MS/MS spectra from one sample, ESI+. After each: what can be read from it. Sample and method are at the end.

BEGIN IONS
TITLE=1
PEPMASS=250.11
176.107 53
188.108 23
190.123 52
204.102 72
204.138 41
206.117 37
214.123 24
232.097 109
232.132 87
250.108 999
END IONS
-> No annotation. RT 40 s.

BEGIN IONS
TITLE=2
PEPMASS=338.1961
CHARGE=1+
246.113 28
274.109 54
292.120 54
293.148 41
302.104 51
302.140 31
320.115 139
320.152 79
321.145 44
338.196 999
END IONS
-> Unknown. RT 174 s.

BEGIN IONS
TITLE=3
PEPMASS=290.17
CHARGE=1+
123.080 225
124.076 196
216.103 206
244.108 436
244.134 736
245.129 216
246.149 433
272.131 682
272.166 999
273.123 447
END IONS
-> Fragments with one fitting formula: 124.076 C7H10NO+, 123.080 C8H11O+. RT 175 s.

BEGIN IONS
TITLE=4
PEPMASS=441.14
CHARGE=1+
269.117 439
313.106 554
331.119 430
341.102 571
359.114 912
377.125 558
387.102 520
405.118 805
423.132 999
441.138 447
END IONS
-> Unassigned. RT 178 s.

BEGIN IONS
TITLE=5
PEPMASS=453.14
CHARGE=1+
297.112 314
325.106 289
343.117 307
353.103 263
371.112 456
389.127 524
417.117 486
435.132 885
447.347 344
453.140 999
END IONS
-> Not annotated. RT 179 s.

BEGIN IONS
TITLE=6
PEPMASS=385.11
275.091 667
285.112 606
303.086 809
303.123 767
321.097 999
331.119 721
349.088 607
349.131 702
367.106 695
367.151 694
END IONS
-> Probably not a sample metabolite as such: calcium adduct ion, CaC15H25N2O5S+. RT 182 s.

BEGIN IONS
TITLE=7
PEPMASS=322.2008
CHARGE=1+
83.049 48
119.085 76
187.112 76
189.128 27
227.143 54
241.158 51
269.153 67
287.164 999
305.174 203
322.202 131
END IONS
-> Fragments with one fitting formula: 119.085 C9H11+. RT 508 s.

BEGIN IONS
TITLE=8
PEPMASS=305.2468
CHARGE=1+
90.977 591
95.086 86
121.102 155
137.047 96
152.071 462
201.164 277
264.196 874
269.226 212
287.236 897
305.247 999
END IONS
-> Fragments with one fitting formula: 121.102 C9H13+, 95.086 C7H11+. RT 650 s.

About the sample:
Source given for the study: environmental samples
Acquired on: Q Exactive
Material: seawater dissolved organic matter
Latitude and longitude as deposited: 34.85 N, 121.52 W
Method: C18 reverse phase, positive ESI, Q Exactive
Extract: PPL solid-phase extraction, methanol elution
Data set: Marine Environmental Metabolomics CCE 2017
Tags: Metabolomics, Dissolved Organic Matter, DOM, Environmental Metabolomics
